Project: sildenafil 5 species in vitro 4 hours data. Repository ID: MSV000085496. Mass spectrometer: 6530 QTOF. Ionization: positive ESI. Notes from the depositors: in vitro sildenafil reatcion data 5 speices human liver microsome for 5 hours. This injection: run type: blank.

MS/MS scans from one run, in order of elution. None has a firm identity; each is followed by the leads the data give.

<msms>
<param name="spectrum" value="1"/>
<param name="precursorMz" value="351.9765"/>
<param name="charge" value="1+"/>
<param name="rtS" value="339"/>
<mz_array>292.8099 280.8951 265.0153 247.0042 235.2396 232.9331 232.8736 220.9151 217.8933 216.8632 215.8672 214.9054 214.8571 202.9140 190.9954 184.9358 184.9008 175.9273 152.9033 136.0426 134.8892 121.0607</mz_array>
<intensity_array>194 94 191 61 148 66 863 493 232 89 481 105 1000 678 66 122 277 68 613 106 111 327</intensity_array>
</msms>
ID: Likely inorganic or metal-containing ion. Estimated probability 0.65.

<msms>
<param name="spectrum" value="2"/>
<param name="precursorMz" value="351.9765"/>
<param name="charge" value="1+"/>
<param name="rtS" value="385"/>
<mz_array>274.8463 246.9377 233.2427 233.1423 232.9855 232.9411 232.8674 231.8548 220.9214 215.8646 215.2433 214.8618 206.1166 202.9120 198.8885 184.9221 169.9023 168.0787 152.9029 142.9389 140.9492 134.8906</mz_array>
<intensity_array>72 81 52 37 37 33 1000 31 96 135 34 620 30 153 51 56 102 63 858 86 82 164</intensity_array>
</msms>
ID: Likely inorganic or metal-containing ion. Estimated probability 0.80.

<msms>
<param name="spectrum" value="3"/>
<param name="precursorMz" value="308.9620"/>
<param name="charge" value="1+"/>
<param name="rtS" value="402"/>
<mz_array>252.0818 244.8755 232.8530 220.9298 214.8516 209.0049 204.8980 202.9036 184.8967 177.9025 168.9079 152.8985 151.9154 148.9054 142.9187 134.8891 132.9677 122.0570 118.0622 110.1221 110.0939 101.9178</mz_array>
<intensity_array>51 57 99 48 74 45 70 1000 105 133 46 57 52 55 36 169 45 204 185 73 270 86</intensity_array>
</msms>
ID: Likely inorganic or metal-containing ion. Estimated probability 0.65.

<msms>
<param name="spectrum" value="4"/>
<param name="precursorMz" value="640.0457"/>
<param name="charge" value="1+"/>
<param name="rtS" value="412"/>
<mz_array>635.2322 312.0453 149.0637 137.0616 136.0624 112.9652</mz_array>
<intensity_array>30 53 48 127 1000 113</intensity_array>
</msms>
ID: Tentatively Nc1ncnc2c1ncn2C1OC(COP(=O)(O)OP(=O)(O)OCC(O)C(O)C(O)C=O)C(O)C1OP(=O)(O)O or a related isomer (C15H24N5O17P3, [M+H]+). Likely class: Purine nucleotides. Estimated probability 0.52.
Ranked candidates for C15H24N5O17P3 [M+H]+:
  Nc1ncnc2c1ncn2C1OC(COP(=O)(O)OP(=O)(O)OCC(O)C(O)C(O)C=O)C(O)C1OP(=O)(O)O (0.06)
  Nc1ncnc2c1ncn2C1OC(COP(=O)(O)OP(=O)(O)OCC2OC(O)C(O)C2O)C(O)C1OP(=O)(O)O (0.05)
  ADP-ribose 2'-phosphate, Nc1ncnc2c1ncn2C1OC(COP(=O)(O)OP(=O)(O)OC2OC(CO)C(O)C2O)C(O)C1OP(=O)(O)O (0.03)
  something else (0.86)
Peak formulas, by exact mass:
  136.0624: C5H6N5+

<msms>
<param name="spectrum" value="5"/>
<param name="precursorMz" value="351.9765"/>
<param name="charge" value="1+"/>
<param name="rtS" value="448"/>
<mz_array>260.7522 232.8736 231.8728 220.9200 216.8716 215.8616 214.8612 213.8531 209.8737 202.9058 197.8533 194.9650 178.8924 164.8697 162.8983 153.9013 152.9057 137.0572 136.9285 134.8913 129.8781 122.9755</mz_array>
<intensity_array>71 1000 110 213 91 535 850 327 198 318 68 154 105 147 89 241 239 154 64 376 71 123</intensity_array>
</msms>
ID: Likely inorganic or metal-containing ion. Estimated probability 0.80.

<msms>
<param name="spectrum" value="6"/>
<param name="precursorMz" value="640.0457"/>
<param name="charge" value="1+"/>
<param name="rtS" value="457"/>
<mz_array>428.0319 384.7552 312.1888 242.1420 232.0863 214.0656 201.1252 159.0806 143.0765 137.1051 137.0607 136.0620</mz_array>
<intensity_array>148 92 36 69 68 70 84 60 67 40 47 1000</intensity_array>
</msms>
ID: Tentatively Nc1ncnc2c1ncn2C1OC(COP(=O)(O)OP(=O)(O)OCC(O)C(O)C(O)C=O)C(O)C1OP(=O)(O)O or a related isomer (C15H24N5O17P3, [M+H]+). Likely class: Purine nucleotides. Estimated probability 0.52.
Ranked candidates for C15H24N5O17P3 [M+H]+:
  Nc1ncnc2c1ncn2C1OC(COP(=O)(O)OP(=O)(O)OCC(O)C(O)C(O)C=O)C(O)C1OP(=O)(O)O (0.06)
  Nc1ncnc2c1ncn2C1OC(COP(=O)(O)OP(=O)(O)OCC2OC(O)C(O)C2O)C(O)C1OP(=O)(O)O (0.05)
  ADP-ribose 2'-phosphate, Nc1ncnc2c1ncn2C1OC(COP(=O)(O)OP(=O)(O)OC2OC(CO)C(O)C2O)C(O)C1OP(=O)(O)O (0.03)
  something else (0.86)
Peak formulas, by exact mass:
  136.0620: C5H6N5+
  137.0607: C8H9O2+

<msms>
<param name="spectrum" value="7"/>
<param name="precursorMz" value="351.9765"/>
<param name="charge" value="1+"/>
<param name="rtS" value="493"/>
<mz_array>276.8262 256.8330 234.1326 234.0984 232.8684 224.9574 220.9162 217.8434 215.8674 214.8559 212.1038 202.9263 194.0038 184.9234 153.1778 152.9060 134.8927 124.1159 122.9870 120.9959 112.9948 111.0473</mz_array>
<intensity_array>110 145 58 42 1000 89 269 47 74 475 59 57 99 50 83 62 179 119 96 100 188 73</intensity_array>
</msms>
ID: Likely inorganic or metal-containing ion. Estimated probability 0.65.

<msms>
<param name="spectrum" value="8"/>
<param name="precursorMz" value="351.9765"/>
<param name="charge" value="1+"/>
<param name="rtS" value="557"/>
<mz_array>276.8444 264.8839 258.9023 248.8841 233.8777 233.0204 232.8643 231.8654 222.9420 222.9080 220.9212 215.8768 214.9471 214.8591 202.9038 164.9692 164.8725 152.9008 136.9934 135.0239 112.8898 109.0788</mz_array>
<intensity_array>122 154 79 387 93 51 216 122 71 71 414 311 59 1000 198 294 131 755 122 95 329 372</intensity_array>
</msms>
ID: Likely inorganic or metal-containing ion. Estimated probability 0.65.

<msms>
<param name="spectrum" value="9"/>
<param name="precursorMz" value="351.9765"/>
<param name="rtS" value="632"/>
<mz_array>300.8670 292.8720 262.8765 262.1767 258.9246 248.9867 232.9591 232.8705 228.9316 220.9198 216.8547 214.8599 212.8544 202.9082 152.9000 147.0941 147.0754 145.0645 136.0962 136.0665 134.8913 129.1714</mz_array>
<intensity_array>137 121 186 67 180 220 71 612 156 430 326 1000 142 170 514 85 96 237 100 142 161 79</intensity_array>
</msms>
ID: Likely inorganic or metal-containing ion. Estimated probability 0.65.

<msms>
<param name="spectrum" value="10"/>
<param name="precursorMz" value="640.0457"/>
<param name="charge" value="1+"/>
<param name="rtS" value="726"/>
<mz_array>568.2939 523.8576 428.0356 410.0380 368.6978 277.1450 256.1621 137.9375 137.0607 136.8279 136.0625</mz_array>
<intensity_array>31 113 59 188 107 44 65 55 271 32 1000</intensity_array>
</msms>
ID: Tentative composition C15H25N5O17P3+. Estimated probability 0.57.
Ranked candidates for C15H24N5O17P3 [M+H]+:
  ADP-ribose 2'-phosphate, Nc1ncnc2c1ncn2C1OC(COP(=O)(O)OP(=O)(O)OC2OC(CO)C(O)C2O)C(O)C1OP(=O)(O)O (0.05)
  Nc1ncnc2c1ncn2C1OC(COP(=O)(O)OP(=O)(O)OCC2OC(O)C(O)C2O)C(O)C1OP(=O)(O)O (0.05)
  ADP-ribose 1''-phosphate, Nc1ncnc2c1ncn2C1OC(COP(=O)(O)OP(=O)(O)OCC2OC(OP(=O)(O)O)C(O)C2O)C(O)C1O (0.03)
  Nc1ncnc2c1ncn2C1OC(COP(=O)(O)OP(=O)(O)OCC(O)C(O)C(O)C=O)C(O)C1OP(=O)(O)O (0.03)
  something else (0.84)
Peak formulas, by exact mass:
  136.0625: C5H6N5+
  137.0607: C8H9O2+

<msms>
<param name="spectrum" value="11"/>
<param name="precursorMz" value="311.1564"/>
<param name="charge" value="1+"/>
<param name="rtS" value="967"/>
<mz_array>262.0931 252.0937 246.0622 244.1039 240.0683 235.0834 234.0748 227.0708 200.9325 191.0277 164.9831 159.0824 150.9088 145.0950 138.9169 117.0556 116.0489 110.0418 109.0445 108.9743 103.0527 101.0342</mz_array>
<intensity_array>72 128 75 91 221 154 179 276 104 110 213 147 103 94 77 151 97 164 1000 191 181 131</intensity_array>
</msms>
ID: [M+H]+ of C19H19FN2O; best candidate, uncertain: N-desmethyl-citalopram, CNCCCC1(c2ccc(F)cc2)OCc2cc(C#N)ccc21. Much of the strong signal is not assigned to this ion.

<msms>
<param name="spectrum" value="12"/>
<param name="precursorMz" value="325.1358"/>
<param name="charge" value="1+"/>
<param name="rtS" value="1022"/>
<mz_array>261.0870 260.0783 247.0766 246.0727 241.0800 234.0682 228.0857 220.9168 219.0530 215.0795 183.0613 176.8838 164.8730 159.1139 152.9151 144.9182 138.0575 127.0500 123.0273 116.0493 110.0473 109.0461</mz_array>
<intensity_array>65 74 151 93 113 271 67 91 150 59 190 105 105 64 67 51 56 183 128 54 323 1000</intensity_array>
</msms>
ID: Tentative composition C19H18FN2O2+. Estimated probability 0.57.
Peak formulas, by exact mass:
  109.0461: C7H6F+
  116.0493: C8H6N+
  127.0500: C5H7N2O2+
  183.0613: C13H8F+
  234.0682: C16H10O2+•
  246.0727: C17H9FN+ (loss of C2H9NO2)
  247.0766: C17H11O2+ (loss of C2H7FN2)

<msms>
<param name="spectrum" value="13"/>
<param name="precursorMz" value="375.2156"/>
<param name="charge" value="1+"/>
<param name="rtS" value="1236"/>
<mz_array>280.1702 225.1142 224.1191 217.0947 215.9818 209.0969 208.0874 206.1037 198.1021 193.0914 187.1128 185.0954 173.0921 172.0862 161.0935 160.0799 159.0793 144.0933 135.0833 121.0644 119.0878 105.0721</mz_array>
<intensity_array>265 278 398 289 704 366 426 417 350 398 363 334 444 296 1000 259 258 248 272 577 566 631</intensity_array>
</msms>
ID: Tentative composition C22H31O5+. Much of the strong signal is not assigned to this ion.

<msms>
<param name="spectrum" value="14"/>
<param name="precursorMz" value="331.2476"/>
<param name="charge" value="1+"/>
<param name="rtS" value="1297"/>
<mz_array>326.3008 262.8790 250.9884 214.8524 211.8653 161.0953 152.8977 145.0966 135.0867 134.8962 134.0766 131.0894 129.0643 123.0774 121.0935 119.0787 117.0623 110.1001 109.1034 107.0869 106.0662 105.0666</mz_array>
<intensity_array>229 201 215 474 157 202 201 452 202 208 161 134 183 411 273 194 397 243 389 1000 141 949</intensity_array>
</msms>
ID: Tentative composition C18H35O5+. A better scan would help confirm this. Much of the strong signal is not assigned to this ion.

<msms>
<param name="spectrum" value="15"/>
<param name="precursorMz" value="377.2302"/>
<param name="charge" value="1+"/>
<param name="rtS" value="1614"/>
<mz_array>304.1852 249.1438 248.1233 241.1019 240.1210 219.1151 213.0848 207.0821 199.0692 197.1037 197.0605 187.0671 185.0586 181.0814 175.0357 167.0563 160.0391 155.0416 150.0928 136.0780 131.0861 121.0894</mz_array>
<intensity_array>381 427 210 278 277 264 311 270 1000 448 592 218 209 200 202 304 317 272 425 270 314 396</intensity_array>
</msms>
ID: Tentative composition C20H34NaO5+. This ion alone may not settle the call. Much of the strong signal is not assigned to this ion.
